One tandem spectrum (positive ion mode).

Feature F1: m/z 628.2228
strong (>30%): 85.0288 [C4H5O2+] 127.0390 [C6H7O3+] 183.0807 [C13H11O+] 187.0600 [C8H11O5+] 291.0706 [C11H15O9+] 375.0913 [C15H19O11+]
medium (5-30%): 91.0181 103.0394 [C4H7O3+] 109.0286 [C6H5O2+] 145.0495 [C6H9O4+] 147.0287 [C5H7O5+] 171.9791 213.0394 [C9H9O6+] 231.0498 [C9H11O7+] 273.0602 [C11H13O8+] 339.0715 [C15H15O9+] 357.0835 [C15H17O10+] 393.1028 [C15H21O12+]
-> Likely formula C28H34O15 ([M+NH4]+, ion C28H38NO15+). (p = 0.79). tR 5.5 min.

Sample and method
Species: Leucanthemum
MS platform: Orbitrap Fusion
Sample: setting: botanical garden, adult live plants; material: flower
Data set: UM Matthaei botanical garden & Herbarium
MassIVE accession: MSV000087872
